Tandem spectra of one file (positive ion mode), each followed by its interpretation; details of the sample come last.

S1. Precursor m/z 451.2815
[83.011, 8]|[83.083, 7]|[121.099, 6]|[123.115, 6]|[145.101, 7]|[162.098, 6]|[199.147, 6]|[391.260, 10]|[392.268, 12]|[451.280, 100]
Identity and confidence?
Losses from the precursor: C2H4O2 to 391.260. tR 4.1 min.

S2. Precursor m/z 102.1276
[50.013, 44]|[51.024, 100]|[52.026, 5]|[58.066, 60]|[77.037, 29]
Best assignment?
Ion C6H16N+, likely [M+H]+ of C6H15N; structure open. tR 3.8 min.

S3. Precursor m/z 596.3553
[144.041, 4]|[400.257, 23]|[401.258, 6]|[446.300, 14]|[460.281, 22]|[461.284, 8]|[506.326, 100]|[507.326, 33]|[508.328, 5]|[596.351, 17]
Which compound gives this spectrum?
Tentative formulas, best first: C35H50NO7+ (score 0.24, explains 92%). tR 4.0 min.

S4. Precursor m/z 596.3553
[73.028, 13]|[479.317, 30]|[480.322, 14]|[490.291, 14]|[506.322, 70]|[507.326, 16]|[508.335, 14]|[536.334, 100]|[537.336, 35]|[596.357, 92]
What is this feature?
Losses from the precursor: C2H4O2 to 536.334. By mass alone: 73.028 C3H5O2+. tR 4.0 min.

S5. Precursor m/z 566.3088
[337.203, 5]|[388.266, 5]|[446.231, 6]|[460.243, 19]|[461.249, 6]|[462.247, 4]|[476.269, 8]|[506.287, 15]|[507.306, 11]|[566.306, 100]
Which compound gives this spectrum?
Tentative formulas, best first: C28H49NNaO7S+ (score 0.10, explains 92%). Losses from the precursor: C2H4O2 to 506.287. tR 3.9 min.

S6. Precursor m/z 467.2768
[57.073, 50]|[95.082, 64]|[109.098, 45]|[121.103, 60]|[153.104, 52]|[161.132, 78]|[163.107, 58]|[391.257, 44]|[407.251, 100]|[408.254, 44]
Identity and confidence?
Unknown. tR 3.8 min.

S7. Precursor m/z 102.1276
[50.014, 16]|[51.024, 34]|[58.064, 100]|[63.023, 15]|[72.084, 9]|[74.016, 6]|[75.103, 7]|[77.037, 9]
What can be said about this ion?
Likely Triethylamine, CCN(CC)CC (C6H15N, [M+H]+). Class: Organonitrogen compounds. tR 4.2 min.
Chance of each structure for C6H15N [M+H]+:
- 0.74 Triethylamine, CCN(CC)CC
- 0.26 other

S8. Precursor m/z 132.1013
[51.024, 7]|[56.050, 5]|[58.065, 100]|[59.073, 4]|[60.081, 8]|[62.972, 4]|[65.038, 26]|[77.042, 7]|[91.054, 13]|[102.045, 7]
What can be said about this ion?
Ion C6H14NO2+, likely [M+H]+ of C6H13NO2; structure open. tR 3.8 min.
Chance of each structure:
- 0.32 Alanine betaine, CC(C(=O)[O-])[N+](C)(C)C as [M+H]+
- 0.07 (2-methoxy-2-oxoethyl)-trimethylazanium, COC(=O)C[N+](C)(C)C as [M]+
- 0.04 Beta-alanine betaine, C[N+](C)(C)CCC(=O)[O-] as [M+H]+
- 0.04 (3-hydroxy-2-oxopropyl)-trimethylazanium, C[N+](C)(C)CC(=O)CO as [M]+
- 0.53 other

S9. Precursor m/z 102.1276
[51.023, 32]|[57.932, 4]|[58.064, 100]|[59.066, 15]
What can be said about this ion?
Likely Triethylamine, CCN(CC)CC (C6H15N, [M+H]+). Class: Organonitrogen compounds. tR 4.0 min.
Chance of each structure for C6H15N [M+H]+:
- 0.76 Triethylamine, CCN(CC)CC
- 0.24 other

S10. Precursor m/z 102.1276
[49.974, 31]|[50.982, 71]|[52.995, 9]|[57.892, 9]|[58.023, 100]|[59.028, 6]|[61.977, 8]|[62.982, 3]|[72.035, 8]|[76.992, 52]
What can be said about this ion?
Tentative composition C6H16N+. Much of the strong signal is not assigned to this ion. tR 3.7 min.

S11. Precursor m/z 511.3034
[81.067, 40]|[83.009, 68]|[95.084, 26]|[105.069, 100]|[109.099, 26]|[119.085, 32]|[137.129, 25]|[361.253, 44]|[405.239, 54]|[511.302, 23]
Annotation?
No confident match or formula. tR 3.9 min.

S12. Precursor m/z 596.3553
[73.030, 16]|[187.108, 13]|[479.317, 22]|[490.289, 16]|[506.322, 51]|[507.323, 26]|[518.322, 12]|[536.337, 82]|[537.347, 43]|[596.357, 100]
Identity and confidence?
Losses from the precursor: C2H4O2 to 536.337. tR 4.0 min.

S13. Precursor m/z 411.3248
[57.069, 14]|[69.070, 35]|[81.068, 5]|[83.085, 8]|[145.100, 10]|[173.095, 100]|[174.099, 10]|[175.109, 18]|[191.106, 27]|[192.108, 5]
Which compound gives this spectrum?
Peaks explained: 173.095 C12H13O+, 69.070 C5H9+. Ion C28H43O2+, likely [M+H]+ of C28H42O2; structure open. Class: Steroids and steroid derivatives. tR 4.3 min.
Chance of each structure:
- 0.38 CC(C)C(C)C=CC(C)C1CCC2C3=C(CCC21C)C1(C)CCC(O)CC1=CC3=O as [M+H]+
- 0.05 Ergosterol peroxide, CC(C)C(C)C=CC(C)C1CCC2C1(C)CCC1C23C=CC2(CC(O)CCC12C)OO3 as [M+H-H2O]+
- 0.57 other

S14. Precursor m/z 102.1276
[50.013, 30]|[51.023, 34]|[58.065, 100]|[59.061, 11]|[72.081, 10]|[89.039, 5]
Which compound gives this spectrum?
Likely Triethylamine, CCN(CC)CC (C6H15N, [M+H]+). tR 4.3 min.
Chance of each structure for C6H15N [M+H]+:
- 0.75 Triethylamine, CCN(CC)CC
- 0.25 other

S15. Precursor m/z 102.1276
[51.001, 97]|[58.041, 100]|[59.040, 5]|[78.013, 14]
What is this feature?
Ion formula C6H16N+; adduct and structure open. Much of the strong signal is not assigned to this ion. tR 3.8 min.

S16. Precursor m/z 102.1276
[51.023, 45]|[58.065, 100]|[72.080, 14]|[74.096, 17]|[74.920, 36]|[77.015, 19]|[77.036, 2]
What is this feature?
Fragment formulas: 74.096 C4H12N+, 58.065 C3H8N+. Likely Triethylamine, CCN(CC)CC (C6H15N, [M+H]+). Class: Organonitrogen compounds. tR 4.4 min.
Chance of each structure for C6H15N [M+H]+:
- 0.73 Triethylamine, CCN(CC)CC
- 0.27 other

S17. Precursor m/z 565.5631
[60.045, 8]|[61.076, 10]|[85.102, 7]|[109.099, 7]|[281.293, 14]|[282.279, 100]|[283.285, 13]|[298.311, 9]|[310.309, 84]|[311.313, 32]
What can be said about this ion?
Likely N-[2-(hexadecanoylamino)ethyl]octadecanamide, CCCCCCCCCCCCCCCCCC(=O)NCCNC(=O)CCCCCCCCCCCCCCC or a close isomer (C36H72N2O2, [M+H]+). Class: Fatty Acyls. tR 4.6 min.
Chance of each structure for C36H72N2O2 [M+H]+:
- 0.73 N-[2-(hexadecanoylamino)ethyl]octadecanamide, CCCCCCCCCCCCCCCCCC(=O)NCCNC(=O)CCCCCCCCCCCCCCC
- 0.27 other

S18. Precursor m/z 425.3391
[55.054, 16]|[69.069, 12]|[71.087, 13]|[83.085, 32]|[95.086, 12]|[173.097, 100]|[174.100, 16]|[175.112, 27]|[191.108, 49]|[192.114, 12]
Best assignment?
Ion C29H45O2+, likely [M+H]+ of C29H44O2; structure open. Class: Steroids and steroid derivatives. tR 4.5 min.
Chance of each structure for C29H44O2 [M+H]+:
- 0.08 CC(C)C(C)C1CC1C(C)C1CCC2C3=C(CCC21C)C1(C)CCC(O)CC1=CC3=O (in silico)
- 0.08 CCC(C=CC(C)C1CCC2C3=C(CCC21C)C1(C)CCC(O)CC1=CC3=O)C(C)C
- 0.06 CC(CCC(C)C1CCC2C3=C(CCC21C)C1(C)CCC(O)CC1=CC3=O)C1CC1C
- 0.78 other

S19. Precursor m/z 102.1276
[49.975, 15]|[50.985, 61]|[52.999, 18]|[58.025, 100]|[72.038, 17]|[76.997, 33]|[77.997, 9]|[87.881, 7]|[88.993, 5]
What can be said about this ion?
Tentative composition C6H16N+. Much of the strong signal is not assigned to this ion. tR 3.7 min.

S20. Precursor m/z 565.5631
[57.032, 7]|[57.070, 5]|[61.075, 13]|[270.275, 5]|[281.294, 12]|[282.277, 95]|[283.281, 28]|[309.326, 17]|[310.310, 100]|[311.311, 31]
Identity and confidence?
Tentatively N-[2-(hexadecanoylamino)ethyl]octadecanamide, CCCCCCCCCCCCCCCCCC(=O)NCCNC(=O)CCCCCCCCCCCCCCC or a related isomer (C36H72N2O2, [M+H]+). tR 4.7 min.
Chance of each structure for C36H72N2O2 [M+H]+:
- 0.69 N-[2-(hexadecanoylamino)ethyl]octadecanamide, CCCCCCCCCCCCCCCCCC(=O)NCCNC(=O)CCCCCCCCCCCCCCC
- 0.31 other

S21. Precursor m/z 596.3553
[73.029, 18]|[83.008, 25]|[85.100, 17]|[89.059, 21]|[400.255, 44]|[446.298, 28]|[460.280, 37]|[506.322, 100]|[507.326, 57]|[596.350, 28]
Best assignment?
By mass alone: 89.059 C4H9O2+, 85.100 C6H13+, 73.029 C3H5O2+. tR 4.1 min.

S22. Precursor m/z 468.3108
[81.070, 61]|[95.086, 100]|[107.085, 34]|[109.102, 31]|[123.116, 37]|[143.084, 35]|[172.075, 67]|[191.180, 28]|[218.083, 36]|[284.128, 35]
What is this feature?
By mass alone: 109.102 C8H13+, 95.086 C7H11+. tR 4.0 min.

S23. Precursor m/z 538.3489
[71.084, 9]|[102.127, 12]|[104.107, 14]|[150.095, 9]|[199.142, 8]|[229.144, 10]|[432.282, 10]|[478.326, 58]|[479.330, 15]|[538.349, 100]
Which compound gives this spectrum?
Losses from the precursor: C2H4O2 to 478.326. By mass alone: 104.107 C5H14NO+, 102.127 C6H16N+. tR 4.2 min.

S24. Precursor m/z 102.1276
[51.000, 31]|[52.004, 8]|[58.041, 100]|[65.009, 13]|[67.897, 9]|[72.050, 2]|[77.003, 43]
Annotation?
Ion formula C6H16N+; adduct and structure open. Much of the strong signal is not assigned to this ion. tR 3.9 min.

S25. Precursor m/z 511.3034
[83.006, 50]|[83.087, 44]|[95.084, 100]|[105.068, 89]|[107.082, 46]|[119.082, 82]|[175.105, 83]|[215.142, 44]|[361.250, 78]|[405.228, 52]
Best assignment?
By mass alone: 83.087 C6H11+. tR 3.9 min.

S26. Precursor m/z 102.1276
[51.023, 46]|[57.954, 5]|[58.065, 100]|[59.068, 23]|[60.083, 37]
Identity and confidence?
Ion C6H16N+, likely [M+H]+ of C6H15N; structure open. tR 4.5 min.

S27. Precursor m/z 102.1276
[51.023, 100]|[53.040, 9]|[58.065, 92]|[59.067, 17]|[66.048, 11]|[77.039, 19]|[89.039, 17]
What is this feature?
Ion C6H16N+, likely [M+H]+ of C6H15N; structure open. tR 3.9 min.

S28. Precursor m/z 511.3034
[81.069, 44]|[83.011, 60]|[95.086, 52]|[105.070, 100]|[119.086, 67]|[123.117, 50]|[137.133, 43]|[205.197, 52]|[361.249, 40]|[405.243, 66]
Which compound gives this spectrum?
By mass alone: 137.133 C10H17+, 123.117 C9H15+, 119.086 C9H11+, 105.070 C8H9+, 95.086 C7H11+. tR 3.9 min.

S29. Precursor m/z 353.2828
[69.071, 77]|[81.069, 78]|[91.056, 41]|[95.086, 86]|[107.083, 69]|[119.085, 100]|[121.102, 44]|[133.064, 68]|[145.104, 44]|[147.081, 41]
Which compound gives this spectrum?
Tentative composition C25H37O+. tR 4.2 min.
Chance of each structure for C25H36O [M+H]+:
- 0.09 CC1(C)CCCC2(C)C1CCC1(C)C3C=Cc4cocc4C3(C)CCC21 (in silico)
- 0.05 C=C1CCC2C(C)(CCC3C(C)(C)CCCC32C)C1C=Cc1ccoc1
- 0.86 other

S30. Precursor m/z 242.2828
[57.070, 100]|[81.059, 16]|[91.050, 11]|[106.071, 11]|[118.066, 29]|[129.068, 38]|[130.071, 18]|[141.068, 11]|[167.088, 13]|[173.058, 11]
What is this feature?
Ion formula C16H36N+; adduct and structure open. tR 4.4 min.

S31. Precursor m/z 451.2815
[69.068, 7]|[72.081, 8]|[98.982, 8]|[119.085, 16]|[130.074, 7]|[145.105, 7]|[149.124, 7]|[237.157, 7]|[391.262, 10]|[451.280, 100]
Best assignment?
Losses from the precursor: C2H4O2 to 391.262. By mass alone: 72.081 C4H10N+. tR 4.1 min.

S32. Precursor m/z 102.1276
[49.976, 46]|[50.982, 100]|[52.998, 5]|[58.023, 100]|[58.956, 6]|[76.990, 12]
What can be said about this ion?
Tentative composition C6H16N+. Much of the strong signal is not assigned to this ion. tR 3.7 min.

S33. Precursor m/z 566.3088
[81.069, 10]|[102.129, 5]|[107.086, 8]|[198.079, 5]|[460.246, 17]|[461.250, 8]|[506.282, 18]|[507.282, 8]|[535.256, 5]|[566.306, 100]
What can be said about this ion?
By mass alone: 107.086 C8H11+. tR 3.9 min.

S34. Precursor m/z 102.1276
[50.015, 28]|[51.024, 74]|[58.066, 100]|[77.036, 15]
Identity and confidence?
Likely Triethylamine, CCN(CC)CC (C6H15N, [M+H]+). tR 4.1 min.

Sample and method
Source given for the study: Marine sponges, algae and tunicates
Study design: The study prioritised one sponge extract containing a new alkaloid family.
Sample: method: UPLC-QTOF MS/MS, Agilent 6545; material: marine sponge n-BuOH extract; extract: n-BuOH partition of EtOH extract
Title: Marine Specimens Lab
Repository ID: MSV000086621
